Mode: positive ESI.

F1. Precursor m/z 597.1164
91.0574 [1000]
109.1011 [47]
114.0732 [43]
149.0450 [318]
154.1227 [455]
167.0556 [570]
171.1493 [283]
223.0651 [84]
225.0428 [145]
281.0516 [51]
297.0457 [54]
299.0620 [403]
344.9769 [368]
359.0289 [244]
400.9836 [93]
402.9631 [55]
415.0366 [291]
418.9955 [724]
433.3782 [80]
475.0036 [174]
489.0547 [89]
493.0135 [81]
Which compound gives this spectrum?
Likely siloxane background ion. RT = 11.4 min

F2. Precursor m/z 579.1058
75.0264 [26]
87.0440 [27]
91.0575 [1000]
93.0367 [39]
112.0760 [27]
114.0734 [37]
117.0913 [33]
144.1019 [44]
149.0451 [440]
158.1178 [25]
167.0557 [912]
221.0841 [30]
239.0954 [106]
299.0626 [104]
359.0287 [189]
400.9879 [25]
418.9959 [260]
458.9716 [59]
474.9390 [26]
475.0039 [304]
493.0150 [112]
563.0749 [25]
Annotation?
Likely siloxane background ion. RT = 11.4 min

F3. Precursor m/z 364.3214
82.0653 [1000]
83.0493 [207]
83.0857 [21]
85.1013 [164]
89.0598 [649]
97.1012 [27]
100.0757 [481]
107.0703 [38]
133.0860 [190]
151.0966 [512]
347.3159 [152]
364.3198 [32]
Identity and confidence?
The ion is C23H42NO2+. This scan alone may not settle the call. RT = 11.4 min.
Annotated peaks: m/z 364.3198 precursor | m/z 100.0757 C5H10NO+ | m/z 85.1013 C6H13+ | m/z 83.0493 C5H7O+ | m/z 82.0653 C5H8N+

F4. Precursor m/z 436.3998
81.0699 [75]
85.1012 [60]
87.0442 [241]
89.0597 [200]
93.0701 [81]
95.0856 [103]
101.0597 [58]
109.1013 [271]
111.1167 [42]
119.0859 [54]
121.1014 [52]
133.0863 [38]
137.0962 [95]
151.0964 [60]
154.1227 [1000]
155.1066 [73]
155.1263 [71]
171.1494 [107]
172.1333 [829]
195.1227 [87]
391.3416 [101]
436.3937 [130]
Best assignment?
Ion formula probably C24H54NO5+. RT = 11.5 min.
Annotated peaks: m/z 391.3416 C22H47O5+ | m/z 195.1227 C8H19O5+ | m/z 172.1333 C9H18NO2+ | m/z 155.1066 C9H15O2+ | m/z 154.1227 C9H16NO+ | m/z 151.0964 C6H15O4+ | m/z 137.0962 C9H13O+ | m/z 121.1014 C9H13+ | m/z 119.0859 C9H11+ | m/z 111.1167 C8H15+ | m/z 109.1013 C8H13+ | m/z 101.0597 C5H9O2+ | m/z 95.0856 C7H11+ | m/z 93.0701 C7H9+ | m/z 87.0442 C4H7O2+ | m/z 85.1012 C6H13+ | m/z 81.0699 C6H9+

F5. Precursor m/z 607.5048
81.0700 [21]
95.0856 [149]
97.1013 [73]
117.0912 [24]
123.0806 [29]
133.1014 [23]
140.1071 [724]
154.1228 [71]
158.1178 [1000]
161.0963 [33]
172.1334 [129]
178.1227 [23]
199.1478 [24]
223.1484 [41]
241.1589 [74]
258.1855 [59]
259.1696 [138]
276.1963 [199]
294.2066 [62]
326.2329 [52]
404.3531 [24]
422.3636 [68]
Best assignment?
Ion formula probably C36H67N2O5+. This scan alone may not settle the call. RT = 11.5 min.
Annotated peaks: m/z 422.3636 C26H48NO3+ | m/z 326.2329 C18H32NO4+ | m/z 294.2066 C17H28NO3+ | m/z 276.1963 C17H26NO2+ | m/z 259.1696 C17H23O2+ | m/z 258.1855 C17H24NO+ | m/z 241.1589 C17H21O+ | m/z 223.1484 C17H19+ | m/z 172.1334 C9H18NO2+ | m/z 158.1178 C8H16NO2+ | m/z 154.1228 C9H16NO+ | m/z 140.1071 C8H14NO+ | m/z 97.1013 C7H13+ | m/z 95.0856 C7H11+

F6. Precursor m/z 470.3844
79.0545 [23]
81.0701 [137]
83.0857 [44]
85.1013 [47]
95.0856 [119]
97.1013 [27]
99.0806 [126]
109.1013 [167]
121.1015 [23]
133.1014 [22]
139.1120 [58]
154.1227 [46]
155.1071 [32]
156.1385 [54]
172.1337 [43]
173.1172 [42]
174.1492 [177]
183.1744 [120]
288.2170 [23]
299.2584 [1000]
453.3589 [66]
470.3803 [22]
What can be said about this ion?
The ion is C27H52NO5+. This scan alone may not settle the call. RT = 11.5 min.
Annotated peaks: m/z 470.3803 precursor | m/z 453.3589 C27H49O5+ | m/z 299.2584 C18H35O3+ | m/z 183.1744 C12H23O+ | m/z 174.1492 C9H20NO2+ | m/z 173.1172 C9H17O3+ | m/z 172.1337 C9H18NO2+ | m/z 156.1385 C9H18NO+ | m/z 154.1227 C9H16NO+ | m/z 139.1120 C9H15O+ | m/z 109.1013 C8H13+ | m/z 99.0806 C6H11O+ | m/z 95.0856 C7H11+ | m/z 85.1013 C6H13+ | m/z 83.0857 C6H11+ | m/z 81.0701 C6H9+

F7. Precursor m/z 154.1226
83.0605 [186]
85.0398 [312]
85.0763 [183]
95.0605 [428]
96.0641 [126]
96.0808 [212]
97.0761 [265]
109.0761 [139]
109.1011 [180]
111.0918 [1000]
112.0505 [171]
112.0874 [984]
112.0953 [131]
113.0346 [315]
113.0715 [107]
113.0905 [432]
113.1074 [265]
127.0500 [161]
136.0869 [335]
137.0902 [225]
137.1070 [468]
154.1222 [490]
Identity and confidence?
The ion is C9H16NO+. Much of the strong signal is not assigned to this ion. RT = 11.5 min

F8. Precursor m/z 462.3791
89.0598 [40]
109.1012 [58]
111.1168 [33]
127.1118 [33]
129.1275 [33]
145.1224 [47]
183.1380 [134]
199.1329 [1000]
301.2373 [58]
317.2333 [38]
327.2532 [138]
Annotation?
Ion formula probably C25H52NO6+. RT = 11.6 min.
Annotated peaks: m/z 301.2373 C17H33O4+ | m/z 199.1329 C11H19O3+ | m/z 183.1380 C11H19O2+ | m/z 145.1224 C8H17O2+ | m/z 109.1012 C8H13+

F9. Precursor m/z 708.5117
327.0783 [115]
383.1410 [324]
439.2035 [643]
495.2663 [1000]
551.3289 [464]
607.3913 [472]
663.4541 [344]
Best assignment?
Likely siloxane background ion. This scan alone may not settle the call. RT = 11.6 min

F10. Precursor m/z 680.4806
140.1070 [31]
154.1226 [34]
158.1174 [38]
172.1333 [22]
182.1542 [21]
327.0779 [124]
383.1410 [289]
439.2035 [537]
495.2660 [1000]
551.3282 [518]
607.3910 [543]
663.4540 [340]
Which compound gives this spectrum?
Likely Tris(2,4-di-tert-butylphenyl)phosphate, CC(C)(C)c1ccc(OP(=O)(Oc2ccc(C(C)(C)C)cc2C(C)(C)C)Oc2ccc(C(C)(C)C)cc2C(C)(C)C)c(C(C)(C)C)c1 (C42H63O4P, [M+NH4]+). Likely class: Organic phosphoric acids and derivatives. RT = 11.6 min.
Annotated peaks: m/z 663.4540 C42H64O4P+ | m/z 607.3910 C38H56O4P+ | m/z 551.3282 C34H48O4P+ | m/z 495.2660 C30H40O4P+ | m/z 439.2035 C26H32O4P+ | m/z 383.1410 C22H24O4P+ | m/z 327.0779 C18H16O4P+
Chance of each structure for C42H63O4P [M+NH4]+: Tris(2,4-di-tert-butylphenyl)phosphate, CC(C)(C)c1ccc(OP(=O)(Oc2ccc(C(C)(C)C)cc2C(C)(C)C)Oc2ccc(C(C)(C)C)cc2C(C)(C)C)c(C(C)(C)C)c1: 83% | other: 17%

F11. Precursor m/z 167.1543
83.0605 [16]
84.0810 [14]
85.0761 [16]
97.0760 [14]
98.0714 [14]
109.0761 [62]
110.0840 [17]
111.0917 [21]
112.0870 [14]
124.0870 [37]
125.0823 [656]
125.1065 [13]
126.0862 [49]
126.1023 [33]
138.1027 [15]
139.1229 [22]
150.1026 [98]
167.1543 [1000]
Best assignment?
Ion formula probably C10H19N2+. The call may need more than this one scan. RT = 11.6 min

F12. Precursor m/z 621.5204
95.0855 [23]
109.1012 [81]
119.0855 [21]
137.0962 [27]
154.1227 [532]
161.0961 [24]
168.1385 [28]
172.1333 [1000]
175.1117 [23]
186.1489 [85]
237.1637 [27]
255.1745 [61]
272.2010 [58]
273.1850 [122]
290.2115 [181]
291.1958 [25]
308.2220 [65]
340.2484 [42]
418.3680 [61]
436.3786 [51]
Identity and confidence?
Ion formula probably C37H69N2O5+. This scan alone may not settle the call. RT = 11.6 min.
Annotated peaks: m/z 436.3786 C27H50NO3+ | m/z 418.3680 C27H48NO2+ | m/z 340.2484 C19H34NO4+ | m/z 308.2220 C18H30NO3+ | m/z 290.2115 C18H28NO2+ | m/z 273.1850 C18H25O2+ | m/z 272.2010 C18H26NO+ | m/z 255.1745 C18H23O+ | m/z 186.1489 C10H20NO2+ | m/z 172.1333 C9H18NO2+ | m/z 154.1227 C9H16NO+ | m/z 109.1012 C8H13+

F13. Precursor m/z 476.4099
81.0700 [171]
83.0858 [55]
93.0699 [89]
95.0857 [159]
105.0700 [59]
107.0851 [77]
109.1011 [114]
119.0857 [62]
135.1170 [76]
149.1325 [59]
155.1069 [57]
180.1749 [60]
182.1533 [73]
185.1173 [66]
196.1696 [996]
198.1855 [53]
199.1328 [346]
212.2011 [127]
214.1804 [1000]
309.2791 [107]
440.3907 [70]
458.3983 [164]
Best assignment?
Likely the lipid Cer 30:4;O2 (C30H53NO3, [M+H]+). RT = 11.6 min.
Annotated peaks: m/z 458.3983 C30H52NO2+ | m/z 309.2791 C20H37O2+ | m/z 214.1804 C12H24NO2+ | m/z 212.2011 C13H26NO+ | m/z 199.1328 C11H19O3+ | m/z 198.1855 C12H24NO+ | m/z 196.1696 C12H22NO+ | m/z 185.1173 C10H17O3+ | m/z 182.1533 C11H20NO+ | m/z 180.1749 C12H22N+ | m/z 155.1069 C9H15O2+ | m/z 149.1325 C11H17+ | m/z 135.1170 C10H15+ | m/z 119.0857 C9H11+ | m/z 109.1011 C8H13+ | m/z 107.0851 C8H11+ | m/z 105.0700 C8H9+ | m/z 95.0857 C7H11+ | m/z 93.0699 C7H9+ | m/z 83.0858 C6H11+ | m/z 81.0700 C6H9+

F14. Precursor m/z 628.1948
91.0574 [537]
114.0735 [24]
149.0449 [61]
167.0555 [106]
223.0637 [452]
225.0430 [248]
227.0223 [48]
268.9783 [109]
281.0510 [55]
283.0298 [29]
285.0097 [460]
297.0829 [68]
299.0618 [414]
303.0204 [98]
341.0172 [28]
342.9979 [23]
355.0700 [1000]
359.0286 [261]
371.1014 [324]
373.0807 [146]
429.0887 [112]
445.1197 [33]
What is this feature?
Likely siloxane background ion. RT = 11.6 min

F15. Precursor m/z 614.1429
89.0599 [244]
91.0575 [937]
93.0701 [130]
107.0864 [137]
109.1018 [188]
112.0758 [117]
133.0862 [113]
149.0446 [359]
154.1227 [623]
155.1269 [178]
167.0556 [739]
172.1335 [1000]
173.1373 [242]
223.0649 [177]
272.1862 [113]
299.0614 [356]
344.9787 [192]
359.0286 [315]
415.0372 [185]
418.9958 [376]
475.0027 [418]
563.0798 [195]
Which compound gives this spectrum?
Likely siloxane background ion. This scan alone may not settle the call. RT = 11.6 min

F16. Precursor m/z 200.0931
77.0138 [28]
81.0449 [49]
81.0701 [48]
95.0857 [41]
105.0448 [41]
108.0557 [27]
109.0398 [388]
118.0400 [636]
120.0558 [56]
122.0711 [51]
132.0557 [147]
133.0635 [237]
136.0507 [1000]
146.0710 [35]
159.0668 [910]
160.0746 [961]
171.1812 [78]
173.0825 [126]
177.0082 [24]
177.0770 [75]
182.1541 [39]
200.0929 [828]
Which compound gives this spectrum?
The ion is C10H10N5+. RT = 11.7 min.
Annotated peaks: m/z 200.0929 precursor | m/z 173.0825 C9H9N4+ | m/z 160.0746 C8H8N4+• | m/z 159.0668 C8H7N4+ | m/z 133.0635 C7H7N3+• | m/z 132.0557 C7H6N3+ | m/z 122.0711 C6H8N3+ | m/z 120.0558 C6H6N3+ | m/z 118.0400 C6H4N3+ | m/z 105.0448 C6H5N2+ | m/z 81.0449 C4H5N2+

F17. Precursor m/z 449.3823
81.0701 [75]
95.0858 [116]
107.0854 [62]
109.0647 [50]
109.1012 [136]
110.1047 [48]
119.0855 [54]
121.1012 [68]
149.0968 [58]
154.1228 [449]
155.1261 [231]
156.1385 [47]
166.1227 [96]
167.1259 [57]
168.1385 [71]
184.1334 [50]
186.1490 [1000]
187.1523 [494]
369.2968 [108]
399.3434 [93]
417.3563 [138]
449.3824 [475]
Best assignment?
Ion formula probably C28H50NO3+. What was isolated is the M+1 isotope of that ion. RT = 11.7 min

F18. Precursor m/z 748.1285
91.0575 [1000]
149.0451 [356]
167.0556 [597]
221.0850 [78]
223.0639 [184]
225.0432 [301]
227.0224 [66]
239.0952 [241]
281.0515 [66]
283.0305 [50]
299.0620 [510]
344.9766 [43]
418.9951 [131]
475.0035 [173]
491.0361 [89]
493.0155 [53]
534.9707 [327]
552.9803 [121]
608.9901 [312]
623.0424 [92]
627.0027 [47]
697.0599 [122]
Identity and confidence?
Likely siloxane background ion. RT = 11.7 min

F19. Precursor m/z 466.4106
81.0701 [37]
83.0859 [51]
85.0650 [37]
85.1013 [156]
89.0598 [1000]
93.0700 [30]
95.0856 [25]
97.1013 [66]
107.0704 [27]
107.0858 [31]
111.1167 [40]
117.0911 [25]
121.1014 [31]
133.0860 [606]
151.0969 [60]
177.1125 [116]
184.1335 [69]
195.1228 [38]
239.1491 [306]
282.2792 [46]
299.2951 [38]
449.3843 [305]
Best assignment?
[M+NH4]+ of C25H52O6; a weak lead is CCCCCCCCCCCCCCCOCCOCCOCCOCCOCCO or something close to it. Likely class: Organooxygen compounds. RT = 11.7 min.
Annotated peaks: m/z 449.3843 C25H53O6+ | m/z 239.1491 C10H23O6+ | m/z 184.1335 C10H18NO2+ | m/z 151.0969 C6H15O4+ | m/z 111.1167 C8H15+ | m/z 97.1013 C7H13+ | m/z 85.1013 C6H13+ | m/z 83.0859 C6H11+
Chance of each structure for C25H52O6 [M+NH4]+: CCCCCCCCCCCCCCCOCCOCCOCCOCCOCCO: 52% | other: 48%

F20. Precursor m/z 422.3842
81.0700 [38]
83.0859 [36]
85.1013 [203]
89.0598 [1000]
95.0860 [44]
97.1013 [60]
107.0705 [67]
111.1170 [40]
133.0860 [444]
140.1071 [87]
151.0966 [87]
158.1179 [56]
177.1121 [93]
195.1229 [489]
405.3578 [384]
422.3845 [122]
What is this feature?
[M+NH4]+ of C23H48O5; a weak lead is 2-[2-[2-(2-pentadecoxyethoxy)ethoxy]ethoxy]ethanol, CCCCCCCCCCCCCCCOCCOCCOCCOCCO or something close to it. RT = 11.7 min.
Annotated peaks: m/z 422.3845 precursor | m/z 405.3578 C23H49O5+ | m/z 195.1229 C8H19O5+ | m/z 158.1179 C8H16NO2+ | m/z 151.0966 C6H15O4+ | m/z 107.0705 C4H11O3+ | m/z 97.1013 C7H13+ | m/z 95.0860 C7H11+ | m/z 85.1013 C6H13+
Chance of each structure for C23H48O5 [M+NH4]+: 2-[2-[2-(2-pentadecoxyethoxy)ethoxy]ethoxy]ethanol, CCCCCCCCCCCCCCCOCCOCCOCCOCCO: 56% | other: 44%

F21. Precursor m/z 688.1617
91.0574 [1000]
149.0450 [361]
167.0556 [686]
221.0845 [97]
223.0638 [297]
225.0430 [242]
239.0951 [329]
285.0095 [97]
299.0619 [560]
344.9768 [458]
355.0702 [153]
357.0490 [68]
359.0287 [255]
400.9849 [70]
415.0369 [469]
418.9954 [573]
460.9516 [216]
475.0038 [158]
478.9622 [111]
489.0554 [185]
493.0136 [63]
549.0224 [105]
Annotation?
Likely siloxane background ion. RT = 11.7 min

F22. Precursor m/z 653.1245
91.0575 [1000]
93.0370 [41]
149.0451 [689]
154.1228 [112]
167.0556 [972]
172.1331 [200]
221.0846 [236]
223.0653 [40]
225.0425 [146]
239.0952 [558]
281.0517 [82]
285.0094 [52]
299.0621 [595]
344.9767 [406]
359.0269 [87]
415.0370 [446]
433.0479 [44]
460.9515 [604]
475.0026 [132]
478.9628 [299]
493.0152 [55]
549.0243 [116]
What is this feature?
Likely siloxane background ion. RT = 11.7 min

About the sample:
Source given for the study: environmental samples
Mass spectrometer: Q Exactive
Study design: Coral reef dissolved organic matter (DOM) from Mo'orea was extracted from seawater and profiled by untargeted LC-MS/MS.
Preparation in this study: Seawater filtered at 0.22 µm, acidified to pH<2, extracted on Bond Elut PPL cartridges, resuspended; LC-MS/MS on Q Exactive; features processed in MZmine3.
Setting: coral reef, Mo'orea
Method: Q Exactive LC-MS/MS, PPL extract
Material: seawater DOM (PPL extract)
Title: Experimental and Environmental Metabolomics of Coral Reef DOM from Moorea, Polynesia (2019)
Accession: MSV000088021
